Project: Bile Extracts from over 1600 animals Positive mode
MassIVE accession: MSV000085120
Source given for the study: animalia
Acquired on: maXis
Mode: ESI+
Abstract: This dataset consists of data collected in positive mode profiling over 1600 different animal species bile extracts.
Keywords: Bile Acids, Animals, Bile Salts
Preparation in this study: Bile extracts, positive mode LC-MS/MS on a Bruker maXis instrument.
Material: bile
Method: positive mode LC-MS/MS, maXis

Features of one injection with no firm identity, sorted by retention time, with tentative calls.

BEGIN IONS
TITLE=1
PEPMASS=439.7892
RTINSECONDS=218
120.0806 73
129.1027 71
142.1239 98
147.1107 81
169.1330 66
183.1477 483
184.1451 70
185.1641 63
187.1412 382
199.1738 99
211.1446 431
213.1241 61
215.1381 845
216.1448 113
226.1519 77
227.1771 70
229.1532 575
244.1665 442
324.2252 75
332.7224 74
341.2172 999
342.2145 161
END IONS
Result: Small ions: 147.1107 C6H15N2O2+, 142.1239 C8H16NO+. Formula: undetermined. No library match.

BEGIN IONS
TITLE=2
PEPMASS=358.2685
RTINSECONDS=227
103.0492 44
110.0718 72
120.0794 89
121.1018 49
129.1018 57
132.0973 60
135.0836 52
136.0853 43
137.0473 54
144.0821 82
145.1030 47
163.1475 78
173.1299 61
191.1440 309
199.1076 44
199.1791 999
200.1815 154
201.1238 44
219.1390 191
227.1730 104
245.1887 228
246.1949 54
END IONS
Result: Ion C18H36N3O4+, likely [M+H]+ of C18H35N3O4; structure open. This scan alone may not settle the call.
Chance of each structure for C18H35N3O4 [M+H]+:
- Leu-leu-leu, CC(C)CC(N)C(=O)NC(CC(C)C)C(=O)NC(CC(C)C)C(=O)O: 19%
- Ile-Ile-Ile, CCC(C)C(N)C(=O)NC(C(=O)NC(C(=O)O)C(C)CC)C(C)CC: 11%
- Leu-Ile-Ile, CCC(C)C(NC(=O)C(NC(=O)C(N)CC(C)C)C(C)CC)C(=O)O: 4%
- Leu-Leu-Ile, CCC(C)C(NC(=O)C(CC(C)C)NC(=O)C(N)CC(C)C)C(=O)O: 4%
- other: 62%

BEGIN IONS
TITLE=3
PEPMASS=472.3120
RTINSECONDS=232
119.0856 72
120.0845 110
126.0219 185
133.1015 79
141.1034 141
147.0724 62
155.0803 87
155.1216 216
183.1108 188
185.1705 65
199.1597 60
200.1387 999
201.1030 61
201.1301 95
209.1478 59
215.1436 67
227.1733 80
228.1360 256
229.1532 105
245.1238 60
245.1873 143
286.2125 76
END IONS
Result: Small ions: 141.1034 C7H13N2O+, 119.0856 C9H11+. Formula: undetermined. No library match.

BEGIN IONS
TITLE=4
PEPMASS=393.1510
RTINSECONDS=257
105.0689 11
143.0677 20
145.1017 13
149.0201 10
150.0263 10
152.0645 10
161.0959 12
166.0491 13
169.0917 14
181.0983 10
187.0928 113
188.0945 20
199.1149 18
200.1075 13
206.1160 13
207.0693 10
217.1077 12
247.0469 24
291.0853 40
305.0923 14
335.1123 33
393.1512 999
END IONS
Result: Formula: undetermined. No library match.

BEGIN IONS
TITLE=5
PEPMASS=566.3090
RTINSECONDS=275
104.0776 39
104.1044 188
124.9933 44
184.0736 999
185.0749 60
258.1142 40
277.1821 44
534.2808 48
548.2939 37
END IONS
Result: Ion formula probably C26H49NO10P+.

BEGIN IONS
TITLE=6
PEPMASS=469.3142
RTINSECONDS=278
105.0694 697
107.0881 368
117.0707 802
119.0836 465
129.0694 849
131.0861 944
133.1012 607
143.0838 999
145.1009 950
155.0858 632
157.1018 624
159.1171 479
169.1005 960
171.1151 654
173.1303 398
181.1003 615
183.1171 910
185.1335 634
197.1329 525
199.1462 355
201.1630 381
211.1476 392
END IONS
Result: Small ions: 133.1012 C10H13+. Candidate ion formulas, none certain: C26H45O7+, score 0.53. Top candidate: [M+H]+ of C26H44O7. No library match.

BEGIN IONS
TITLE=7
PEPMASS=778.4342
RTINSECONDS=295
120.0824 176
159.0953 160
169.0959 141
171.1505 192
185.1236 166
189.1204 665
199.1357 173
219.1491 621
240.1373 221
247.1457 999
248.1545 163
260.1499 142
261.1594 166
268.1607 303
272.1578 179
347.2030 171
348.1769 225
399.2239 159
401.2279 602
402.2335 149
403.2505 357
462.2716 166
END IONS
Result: Small ions: 171.1505 C9H19N2O+. Formula: undetermined. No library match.

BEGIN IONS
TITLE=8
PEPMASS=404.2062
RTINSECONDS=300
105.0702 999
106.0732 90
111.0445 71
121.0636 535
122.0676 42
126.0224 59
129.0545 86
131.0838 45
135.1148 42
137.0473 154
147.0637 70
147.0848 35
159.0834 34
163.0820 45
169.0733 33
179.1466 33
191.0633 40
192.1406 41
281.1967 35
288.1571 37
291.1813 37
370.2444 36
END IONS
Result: Ion C22H30NO6+, likely [M+NH4]+ of C22H26O6; structure open. This scan alone may not settle the call.
Chance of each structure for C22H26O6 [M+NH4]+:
- Cc1ccc(C2OC3COC(c4ccc(C)cc4)OC3C(C(O)CO)O2)cc1: 28%
- Cc1ccc(C2OCC(C3OC(c4ccc(C)cc4)OC3C(O)CO)O2)cc1: 9%
- Cc1ccc(C2OCC(C(O)C(O)C3COC(c4ccc(C)cc4)O3)O2)cc1: 8%
- Cc1ccc(COC2OC3COC(c4ccc(C)cc4)OC3C(O)C2O)cc1: 6%
- CC1(c2ccccc2)OC2COC(C)(c3ccccc3)OC2C(C(O)CO)O1: 4%
- other: 45%

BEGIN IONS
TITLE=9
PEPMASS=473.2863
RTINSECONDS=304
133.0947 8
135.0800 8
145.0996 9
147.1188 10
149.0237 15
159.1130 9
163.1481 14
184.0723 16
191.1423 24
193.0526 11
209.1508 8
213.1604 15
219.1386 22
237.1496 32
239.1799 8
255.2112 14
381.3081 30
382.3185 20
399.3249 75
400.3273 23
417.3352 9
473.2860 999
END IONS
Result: Small ions: 163.1481 C12H19+. Formula: undetermined. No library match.

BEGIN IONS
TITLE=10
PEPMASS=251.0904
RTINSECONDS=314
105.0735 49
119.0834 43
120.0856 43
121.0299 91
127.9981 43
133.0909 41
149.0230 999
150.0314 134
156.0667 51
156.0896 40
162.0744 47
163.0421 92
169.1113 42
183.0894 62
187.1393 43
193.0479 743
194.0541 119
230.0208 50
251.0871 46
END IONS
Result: Ion formula probably C13H15O5+.

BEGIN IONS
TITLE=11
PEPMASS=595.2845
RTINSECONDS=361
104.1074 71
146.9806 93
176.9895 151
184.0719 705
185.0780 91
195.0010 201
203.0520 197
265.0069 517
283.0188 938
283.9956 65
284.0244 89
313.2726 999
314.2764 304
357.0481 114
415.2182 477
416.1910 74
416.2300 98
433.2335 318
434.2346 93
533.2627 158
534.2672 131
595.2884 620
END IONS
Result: Mass differences fit C6H10O5 to 433.2335, C6H12O6 to 415.2182. Small ions: 104.1074 C5H14NO+. Candidate ion formulas, none certain: C29H43N2O11+, score 0.25. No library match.

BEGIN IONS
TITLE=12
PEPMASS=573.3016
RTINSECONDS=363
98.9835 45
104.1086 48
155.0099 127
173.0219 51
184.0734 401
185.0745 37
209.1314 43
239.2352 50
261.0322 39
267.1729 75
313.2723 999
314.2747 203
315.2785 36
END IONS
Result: Candidate ion formulas, none certain: C25H50O12P+, score 0.25. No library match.

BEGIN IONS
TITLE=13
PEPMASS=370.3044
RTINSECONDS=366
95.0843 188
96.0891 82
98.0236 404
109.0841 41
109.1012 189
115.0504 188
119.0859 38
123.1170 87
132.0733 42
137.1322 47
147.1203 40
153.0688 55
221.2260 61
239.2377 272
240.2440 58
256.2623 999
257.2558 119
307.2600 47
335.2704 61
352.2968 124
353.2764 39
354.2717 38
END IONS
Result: Likely 2-(hexadecanoylamino)butanediamide, CCCCCCCCCCCCCCCC(=O)NC(CC(N)=O)C(N)=O or a close isomer (C20H39N3O3, [M+H]+).
Chance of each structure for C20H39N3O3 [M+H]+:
- 2-(hexadecanoylamino)butanediamide, CCCCCCCCCCCCCCCC(=O)NC(CC(N)=O)C(N)=O: 78%
- other: 22%

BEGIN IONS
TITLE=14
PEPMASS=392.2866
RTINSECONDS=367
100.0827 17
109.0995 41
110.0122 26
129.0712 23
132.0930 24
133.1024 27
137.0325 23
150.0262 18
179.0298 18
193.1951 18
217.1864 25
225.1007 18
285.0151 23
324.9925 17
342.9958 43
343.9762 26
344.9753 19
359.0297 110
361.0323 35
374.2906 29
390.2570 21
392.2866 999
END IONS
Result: Ion formula probably C20H39N3NaO3+. Another ion of the same compound would help confirm this.

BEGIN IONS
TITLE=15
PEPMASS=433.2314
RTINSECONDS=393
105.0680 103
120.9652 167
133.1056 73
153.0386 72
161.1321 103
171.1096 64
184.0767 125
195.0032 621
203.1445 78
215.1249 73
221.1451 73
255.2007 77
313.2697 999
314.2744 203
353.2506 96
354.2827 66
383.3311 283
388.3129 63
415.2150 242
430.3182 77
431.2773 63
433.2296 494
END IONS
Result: Composition C19H39NaO7P+; not identified further.
